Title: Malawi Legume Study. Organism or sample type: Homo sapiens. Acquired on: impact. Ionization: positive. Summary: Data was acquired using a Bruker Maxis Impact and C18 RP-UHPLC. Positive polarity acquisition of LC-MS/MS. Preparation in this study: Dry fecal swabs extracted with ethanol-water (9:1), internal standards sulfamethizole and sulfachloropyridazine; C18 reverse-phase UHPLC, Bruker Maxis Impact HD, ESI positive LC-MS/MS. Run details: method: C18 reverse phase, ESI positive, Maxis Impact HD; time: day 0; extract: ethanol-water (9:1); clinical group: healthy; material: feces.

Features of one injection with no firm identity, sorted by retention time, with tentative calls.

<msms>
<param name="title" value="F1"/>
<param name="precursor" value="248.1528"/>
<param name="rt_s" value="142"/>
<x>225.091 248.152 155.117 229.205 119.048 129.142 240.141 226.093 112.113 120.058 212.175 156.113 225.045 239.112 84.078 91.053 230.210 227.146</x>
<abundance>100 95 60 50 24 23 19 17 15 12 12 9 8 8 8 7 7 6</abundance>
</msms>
Losses from the precursor: HCl to 212.175. By mass alone: 112.113 C7H14N+. Formula: undetermined. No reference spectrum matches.

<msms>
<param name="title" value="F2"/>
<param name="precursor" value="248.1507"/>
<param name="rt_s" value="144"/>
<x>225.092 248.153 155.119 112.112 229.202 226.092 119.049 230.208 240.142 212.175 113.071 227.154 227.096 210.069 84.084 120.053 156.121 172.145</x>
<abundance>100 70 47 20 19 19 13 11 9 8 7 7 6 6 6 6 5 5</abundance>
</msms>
By mass alone: 113.071 C5H9N2O+, 112.112 C7H14N+. Formula: undetermined. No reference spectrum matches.

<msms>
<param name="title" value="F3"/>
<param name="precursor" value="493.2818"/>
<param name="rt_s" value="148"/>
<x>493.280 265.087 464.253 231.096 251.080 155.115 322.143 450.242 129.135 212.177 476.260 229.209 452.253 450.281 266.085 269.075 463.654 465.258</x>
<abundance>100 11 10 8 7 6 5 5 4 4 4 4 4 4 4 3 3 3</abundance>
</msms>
The ion is C28H37N4O4+. This scan alone may not settle the call.

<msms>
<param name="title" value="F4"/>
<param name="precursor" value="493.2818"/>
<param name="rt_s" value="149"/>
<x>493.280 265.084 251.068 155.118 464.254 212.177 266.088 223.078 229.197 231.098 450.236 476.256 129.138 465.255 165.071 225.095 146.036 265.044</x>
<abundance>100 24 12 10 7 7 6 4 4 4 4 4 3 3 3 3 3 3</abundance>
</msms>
[M+H]+ of C28H36N4O4; a weak lead is O=C1C2c3cc(ccc3OC2c2ccc(O)cc2)C2CC(O)=NCCCN1CCCCNCCCN2 or something close to it. This scan alone may not settle the call.
Possible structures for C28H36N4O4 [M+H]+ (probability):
O=C1C2c3cc(ccc3OC2c2ccc(O)cc2)C2CC(O)=NCCCN1CCCCNCCCN2, p=0.34
O=C1CC2NCCCNCCCCN(CCCN1)C(=O)C1c3c(cccc32)OC1c1ccc(O)cc1, p=0.10
O=C1CC2NCCCNCCCCN(CCCN1)C(=O)C=Cc1ccc(O)c(c1)Oc1ccc2cc1, p=0.05
something else, p=0.51
Assigned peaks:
493.280 precursor
476.256 C28H34N3O4+ loss of NH3
464.254 C27H34N3O4+ loss of CH3N
450.236 C26H32N3O4+ loss of C2H5N
155.118 C8H15N2O+
146.036 C7H4N3O+
129.138 C7H17N2+

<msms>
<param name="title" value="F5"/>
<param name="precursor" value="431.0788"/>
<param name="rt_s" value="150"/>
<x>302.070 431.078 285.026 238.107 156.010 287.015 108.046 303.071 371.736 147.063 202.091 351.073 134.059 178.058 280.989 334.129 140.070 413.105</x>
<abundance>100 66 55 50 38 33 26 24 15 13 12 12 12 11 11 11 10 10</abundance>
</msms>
C16H20ClN4O6S+; most likely C16H19ClN4O6S as [M+H]+. No structure assigned. This scan alone may not settle the call.
Assigned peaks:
431.078 precursor
351.073 C16H16ClN2O5+ loss of H4N2OS
238.107 C12H16NO4+ loss of C4H4ClN3O2S
140.070 C7H10NO2+

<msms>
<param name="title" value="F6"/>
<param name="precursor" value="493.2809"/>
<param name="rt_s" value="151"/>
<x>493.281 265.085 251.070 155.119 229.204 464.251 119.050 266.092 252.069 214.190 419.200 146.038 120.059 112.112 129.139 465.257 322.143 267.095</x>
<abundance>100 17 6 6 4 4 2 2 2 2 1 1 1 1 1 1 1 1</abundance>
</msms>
[M+H]+ of C28H36N4O4; a weak lead is O=C1CC2NCCCNCCCCN(CCCN1)C(=O)C1c3c(cccc32)OC1c1ccc(O)cc1 or something close to it.
Possible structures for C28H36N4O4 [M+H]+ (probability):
O=C1C2c3cc(ccc3OC2c2ccc(O)cc2)C2CC(O)=NCCCN1CCCCNCCCN2, p=0.27
O=C1CC2NCCCNCCCCN(CCCN1)C(=O)C=Cc1ccc(O)c(c1)Oc1ccc2cc1, p=0.15
O=C1CC2NCCCNCCCCN(CCCN1)C(=O)C1c3c(cccc32)OC1c1ccc(O)cc1, p=0.14
something else, p=0.44
Assigned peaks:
493.281 precursor
419.200 C25H27N2O4+ loss of C3H10N2
322.143 C20H20NO3+ loss of C8H17N3O
266.092 C15H12N3O2+
265.085 C17H13O3+
251.070 C16H11O3+
214.190 C11H24N3O+
129.139 C7H17N2+
119.050 C8H7O+
112.112 C7H14N+

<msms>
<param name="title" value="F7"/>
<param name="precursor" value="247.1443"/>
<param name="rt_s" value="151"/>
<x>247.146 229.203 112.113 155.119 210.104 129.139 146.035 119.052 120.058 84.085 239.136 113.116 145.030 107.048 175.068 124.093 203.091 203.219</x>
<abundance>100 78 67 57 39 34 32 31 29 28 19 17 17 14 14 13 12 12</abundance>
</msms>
Best ion formula, uncertain: C14H19N2O2+. This scan alone may not settle the call. Much of the strong signal is not assigned to this ion.

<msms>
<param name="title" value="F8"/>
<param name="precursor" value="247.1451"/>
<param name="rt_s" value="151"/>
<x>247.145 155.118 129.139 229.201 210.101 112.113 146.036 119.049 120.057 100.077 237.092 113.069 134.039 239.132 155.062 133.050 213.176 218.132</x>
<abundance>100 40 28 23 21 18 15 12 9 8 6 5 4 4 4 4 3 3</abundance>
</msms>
Best ion formula, uncertain: C14H19N2O2+. This scan alone may not settle the call.
Assigned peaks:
247.145 precursor
155.118 C8H15N2O+ loss of C6H4O
119.049 C8H7O+ loss of C6H12N2O
112.113 C7H14N+ loss of C7H5NO2
100.077 C5H10NO+ loss of C9H9NO

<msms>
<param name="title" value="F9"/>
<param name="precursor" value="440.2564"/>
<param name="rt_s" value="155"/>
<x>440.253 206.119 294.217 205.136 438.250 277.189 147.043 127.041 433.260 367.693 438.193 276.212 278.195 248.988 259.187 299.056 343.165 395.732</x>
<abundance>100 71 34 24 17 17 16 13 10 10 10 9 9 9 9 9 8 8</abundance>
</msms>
Best ion formula, uncertain: C25H34N3O4+.
Possible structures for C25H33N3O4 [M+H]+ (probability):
O=C(C=Cc1ccc(O)cc1)NCCCCNCCCNC(=O)CCc1ccc(O)cc1 (in silico), p=0.11
something else, p=0.89
Assigned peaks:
343.165 C19H23N2O4+ loss of C6H11N
294.217 C16H28N3O2+ loss of C9H6O2
206.119 C12H16NO2+
147.043 C9H7O2+

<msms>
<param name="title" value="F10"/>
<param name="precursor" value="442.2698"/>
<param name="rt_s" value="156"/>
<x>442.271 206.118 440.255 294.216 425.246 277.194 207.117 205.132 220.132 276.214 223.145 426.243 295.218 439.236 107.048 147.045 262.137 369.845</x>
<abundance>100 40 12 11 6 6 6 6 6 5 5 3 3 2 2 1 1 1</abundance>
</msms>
C25H36N3O4+; most likely C25H35N3O4 as [M+H]+. No structure assigned. Class: Phenols.
Possible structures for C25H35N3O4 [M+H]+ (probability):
NCCCCN(CCCNC(=O)CCc1ccc(O)cc1)C(=O)CCc1ccc(O)cc1 (in silico), p=0.11
O=C(CCc1ccc(O)cc1)NCCCCNCCCNC(=O)CCc1ccc(O)cc1 (in silico), p=0.05
something else, p=0.84
Assigned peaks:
442.271 precursor
425.246 C25H33N2O4+ loss of NH3
294.216 C16H28N3O2+ loss of C9H8O2
277.194 C21H25+ loss of C4H11N3O4
223.145 C12H19N2O2+
220.132 C13H18NO2+
207.117 C16H15+
206.118 C12H16NO2+

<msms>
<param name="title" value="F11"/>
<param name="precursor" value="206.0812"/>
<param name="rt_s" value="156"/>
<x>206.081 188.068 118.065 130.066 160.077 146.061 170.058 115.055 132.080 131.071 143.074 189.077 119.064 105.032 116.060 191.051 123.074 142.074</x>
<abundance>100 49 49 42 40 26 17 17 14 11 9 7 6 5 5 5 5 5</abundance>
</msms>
[M+H]+ of C11H11NO3, probably Indolelactic acid, O=C(O)C(O)Cc1c[nH]c2ccccc12. Class: Indoles and derivatives.
Possible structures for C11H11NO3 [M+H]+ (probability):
Indolelactic acid, O=C(O)C(O)Cc1c[nH]c2ccccc12, p=0.87
something else, p=0.13
Assigned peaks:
206.081 precursor
160.077 C10H10NO+ loss of CH2O2
146.061 C9H8NO+ loss of C2H4O2
132.080 C9H10N+ from *Cc1c[nH]c2ccccc12
130.066 C9H8N+ indolylmethyl (quinolinium)
118.065 C8H8N+ from *c1c[nH]c2ccccc12
115.055 C9H7+ loss of C2H5NO3
105.032 C7H5O+ loss of C4H7NO2

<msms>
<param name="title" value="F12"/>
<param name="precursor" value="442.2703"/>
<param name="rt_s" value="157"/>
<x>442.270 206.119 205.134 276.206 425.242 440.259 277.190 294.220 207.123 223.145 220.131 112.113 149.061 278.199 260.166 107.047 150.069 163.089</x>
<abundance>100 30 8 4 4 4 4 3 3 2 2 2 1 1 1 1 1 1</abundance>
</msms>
C25H36N3O4+; most likely C25H35N3O4 as [M+H]+. No structure assigned. Class: Phenols.
Possible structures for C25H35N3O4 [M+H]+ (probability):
NCCCCN(CCCNC(=O)CCc1ccc(O)cc1)C(=O)CCc1ccc(O)cc1 (in silico), p=0.11
O=C(CCc1ccc(O)cc1)NCCCCNCCCNC(=O)CCc1ccc(O)cc1 (in silico), p=0.05
something else, p=0.84
Assigned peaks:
442.270 precursor
425.242 C25H33N2O4+ loss of NH3
277.190 C16H25N2O2+ loss of C9H11NO2
276.206 C16H26N3O+ loss of C9H10O3
223.145 C12H19N2O2+
220.131 C8H18N3O4+
206.119 C12H16NO2+
205.134 C12H17N2O+
149.061 C9H9O2+
112.113 C7H14N+

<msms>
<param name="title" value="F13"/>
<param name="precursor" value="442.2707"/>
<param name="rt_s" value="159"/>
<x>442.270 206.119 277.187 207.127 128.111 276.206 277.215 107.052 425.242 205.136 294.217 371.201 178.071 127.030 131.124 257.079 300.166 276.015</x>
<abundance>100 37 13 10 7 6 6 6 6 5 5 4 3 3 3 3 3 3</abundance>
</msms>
Best ion formula, uncertain: C25H36N3O4+. This scan alone may not settle the call.
Assigned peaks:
442.270 precursor
425.242 C25H33N2O4+ loss of NH3
294.217 C16H28N3O2+ loss of C9H8O2
276.206 C16H26N3O+ loss of C9H10O3
206.119 C12H16NO2+

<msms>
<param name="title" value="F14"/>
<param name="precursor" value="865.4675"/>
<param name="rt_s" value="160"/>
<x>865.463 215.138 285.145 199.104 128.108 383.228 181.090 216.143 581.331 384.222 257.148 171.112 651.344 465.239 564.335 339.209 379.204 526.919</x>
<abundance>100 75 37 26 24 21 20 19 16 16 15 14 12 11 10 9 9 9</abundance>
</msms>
By mass alone: 128.108 C7H14NO+. Formula: undetermined. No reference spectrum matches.

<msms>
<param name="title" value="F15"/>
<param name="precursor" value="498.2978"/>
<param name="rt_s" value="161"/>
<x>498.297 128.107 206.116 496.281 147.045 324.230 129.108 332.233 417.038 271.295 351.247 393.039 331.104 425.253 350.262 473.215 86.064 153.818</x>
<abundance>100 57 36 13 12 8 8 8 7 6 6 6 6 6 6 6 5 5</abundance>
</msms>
Formula: undetermined. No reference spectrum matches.

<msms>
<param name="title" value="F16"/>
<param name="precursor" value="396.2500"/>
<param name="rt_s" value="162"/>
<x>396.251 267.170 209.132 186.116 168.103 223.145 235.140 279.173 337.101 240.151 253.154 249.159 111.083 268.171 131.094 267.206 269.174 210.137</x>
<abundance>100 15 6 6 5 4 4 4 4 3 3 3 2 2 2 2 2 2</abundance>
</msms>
Losses from the precursor: C5H7NO3 to 267.206. Formula candidates: C20H34N3O5+ 0.25. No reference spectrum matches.

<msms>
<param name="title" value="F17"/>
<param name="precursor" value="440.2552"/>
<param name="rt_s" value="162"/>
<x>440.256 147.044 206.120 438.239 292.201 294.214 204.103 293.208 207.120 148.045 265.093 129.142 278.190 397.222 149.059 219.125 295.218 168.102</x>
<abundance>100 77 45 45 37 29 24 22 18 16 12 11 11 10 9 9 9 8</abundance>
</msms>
C25H34N3O4+; most likely C25H33N3O4 as [M+H]+. No structure assigned.
Possible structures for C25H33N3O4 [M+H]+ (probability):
O=C(C=Cc1ccc(O)cc1)NCCCCNCCCNC(=O)CCc1ccc(O)cc1 (in silico), p=0.11
O=C(C=Cc1ccc(O)cc1)NCCCNCCCCNC(=O)CCc1ccc(O)cc1 (in silico), p=0.05
something else, p=0.84
Assigned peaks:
440.256 precursor
292.201 C16H26N3O2+ loss of C9H8O2
278.190 C20H24N+ loss of C5H10N2O4
204.103 C12H14NO2+
168.102 C9H14NO2+
149.059 C9H9O2+
147.044 C9H7O2+

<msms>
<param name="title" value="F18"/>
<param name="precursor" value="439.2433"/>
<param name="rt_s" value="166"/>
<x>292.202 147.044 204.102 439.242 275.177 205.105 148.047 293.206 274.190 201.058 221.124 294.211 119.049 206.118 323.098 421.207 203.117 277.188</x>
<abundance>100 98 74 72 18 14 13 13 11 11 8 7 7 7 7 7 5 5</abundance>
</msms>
[M+H]+ of C25H31N3O4; a weak lead is Dicoumaroyl Spermidine, O=C(C=Cc1ccc(O)cc1)NCCCCNCCCNC(=O)C=Cc1ccc(O)cc1 or something close to it. The selected precursor is its M+1 isotope peak.

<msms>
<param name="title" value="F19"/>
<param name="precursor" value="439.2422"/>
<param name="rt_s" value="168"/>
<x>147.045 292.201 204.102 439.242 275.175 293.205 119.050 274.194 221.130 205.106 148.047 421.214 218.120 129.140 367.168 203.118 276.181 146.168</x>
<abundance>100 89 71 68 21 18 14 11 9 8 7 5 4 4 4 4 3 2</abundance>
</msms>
Likely Dicoumaroyl Spermidine, O=C(C=Cc1ccc(O)cc1)NCCCCNCCCNC(=O)C=Cc1ccc(O)cc1 or a close isomer (C25H31N3O4, [M+H]+). The selected precursor is its M+1 isotope peak.

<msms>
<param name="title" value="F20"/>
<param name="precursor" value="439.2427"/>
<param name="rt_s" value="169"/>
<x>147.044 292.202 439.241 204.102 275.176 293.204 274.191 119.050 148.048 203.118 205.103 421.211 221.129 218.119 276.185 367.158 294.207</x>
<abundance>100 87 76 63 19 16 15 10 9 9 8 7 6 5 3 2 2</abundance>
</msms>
Likely Dicoumaroyl Spermidine, O=C(C=Cc1ccc(O)cc1)NCCCCNCCCNC(=O)C=Cc1ccc(O)cc1 or a close isomer (C25H31N3O4, [M+H]+). The selected precursor is its M+1 isotope peak.

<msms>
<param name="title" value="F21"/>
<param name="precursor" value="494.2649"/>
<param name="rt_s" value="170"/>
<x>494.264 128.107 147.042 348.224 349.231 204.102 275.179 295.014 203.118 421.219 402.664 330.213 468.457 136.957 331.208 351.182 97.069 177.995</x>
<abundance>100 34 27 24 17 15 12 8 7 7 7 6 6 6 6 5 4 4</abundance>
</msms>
Best ion formula, uncertain: C28H36N3O5+.
Assigned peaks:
494.264 precursor
331.208 C24H27O+ loss of C4H9N3O4
275.179 C21H23+
204.102 C12H14NO2+
203.118 C12H15N2O+
128.107 C7H14NO+

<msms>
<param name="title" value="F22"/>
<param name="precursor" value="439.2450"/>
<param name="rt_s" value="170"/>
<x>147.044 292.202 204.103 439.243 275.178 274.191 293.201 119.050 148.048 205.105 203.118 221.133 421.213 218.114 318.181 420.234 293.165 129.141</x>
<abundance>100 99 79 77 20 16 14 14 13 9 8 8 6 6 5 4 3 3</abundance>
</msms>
[M+H]+ of C25H31N3O4; a weak lead is Dicoumaroyl Spermidine, O=C(C=Cc1ccc(O)cc1)NCCCCNCCCNC(=O)C=Cc1ccc(O)cc1 or something close to it. The selected precursor is its M+1 isotope peak.

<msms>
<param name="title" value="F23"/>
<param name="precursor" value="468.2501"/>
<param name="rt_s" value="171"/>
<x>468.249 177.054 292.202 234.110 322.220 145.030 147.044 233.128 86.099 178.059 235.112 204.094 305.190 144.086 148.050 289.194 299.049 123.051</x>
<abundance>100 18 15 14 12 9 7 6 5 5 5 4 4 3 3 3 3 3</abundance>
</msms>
[M+H]+ of C26H33N3O5; a weak lead is COc1cc(C=CC(=O)N(CCCN)CCCCNC(=O)C=Cc2ccc(O)cc2)ccc1O or something close to it.
Possible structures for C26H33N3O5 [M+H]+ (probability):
COc1cc(C=CC(=O)NCCCNCCCCNC(=O)C=Cc2ccc(O)cc2)ccc1O, p=0.24
COc1cc(C=CC(=O)N(CCCN)CCCCNC(=O)C=Cc2ccc(O)cc2)ccc1O, p=0.13
COc1cc(C=CC(=O)NCCCN(CCCCN)C(=O)C=Cc2ccc(O)cc2)ccc1O, p=0.08
COc1cc(C=CC(=O)N(CCCCN)CCCNC(=O)C=Cc2ccc(O)cc2)ccc1O, p=0.06
COc1cc(C=CC(=O)NCCCCNCCCNC(=O)C=Cc2ccc(O)cc2)ccc1O, p=0.06
something else, p=0.43
Assigned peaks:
468.249 precursor
305.190 C22H25O+ loss of C4H9N3O4
292.202 C16H26N3O2+ loss of C10H8O3
289.194 C22H25+ loss of C4H9N3O5
234.110 C8H16N3O5+
233.128 C13H17N2O2+
177.054 C10H9O3+
147.044 C9H7O2+

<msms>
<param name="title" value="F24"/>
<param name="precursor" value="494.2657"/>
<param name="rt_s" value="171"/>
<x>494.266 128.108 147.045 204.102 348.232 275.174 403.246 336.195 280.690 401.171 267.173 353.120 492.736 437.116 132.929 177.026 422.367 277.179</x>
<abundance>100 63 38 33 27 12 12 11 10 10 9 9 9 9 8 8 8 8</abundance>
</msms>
Best ion formula, uncertain: C28H36N3O5+. This scan alone may not settle the call.
Assigned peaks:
494.266 precursor
348.232 C24H30NO+ loss of C4H6N2O4
336.195 C22H26NO2+ loss of C6H10N2O3
275.174 C16H23N2O2+
204.102 C12H14NO2+
147.045 C9H7O2+
128.108 C7H14NO+

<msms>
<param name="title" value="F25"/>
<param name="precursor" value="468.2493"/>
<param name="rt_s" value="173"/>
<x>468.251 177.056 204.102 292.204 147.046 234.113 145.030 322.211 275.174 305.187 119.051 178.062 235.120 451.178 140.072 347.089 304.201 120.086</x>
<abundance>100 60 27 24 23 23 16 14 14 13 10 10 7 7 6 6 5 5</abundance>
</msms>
[M+H]+ of C26H33N3O5; a weak lead is COc1cc(C=CC(=O)NCCCCNCCCNC(=O)C=Cc2ccc(O)cc2)ccc1O or something close to it.
Possible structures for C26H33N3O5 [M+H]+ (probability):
COc1cc(C=CC(=O)NCCCCNCCCNC(=O)C=Cc2ccc(O)cc2)ccc1O, p=0.06
COc1cc(C=CC(=O)NCCCNCCCCNC(=O)C=Cc2ccc(O)cc2)ccc1O, p=0.05
COc1cc(C=CC(=O)N(CCCCN)CCCNC(=O)C=Cc2ccc(O)cc2)ccc1O, p=0.04
COc1cc(C=CC(=O)N(CCCN)CCCCNC(=O)C=Cc2ccc(O)cc2)ccc1O, p=0.04
COc1cc(C=CC(=O)NCCCN(CCCCN)C(=O)C=Cc2ccc(O)cc2)ccc1O, p=0.03
something else, p=0.78
Assigned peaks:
468.251 precursor
322.211 C17H28N3O3+ loss of C9H6O2
305.187 C17H25N2O3+ loss of C9H9NO2
304.201 C17H26N3O2+ loss of C9H8O3
275.174 C16H23N2O2+ loss of C10H11NO3
234.113 C13H16NO3+
204.102 C12H14NO2+
178.062 C8H8N3O2+
177.056 C10H9O3+
145.030 C9H5O2+
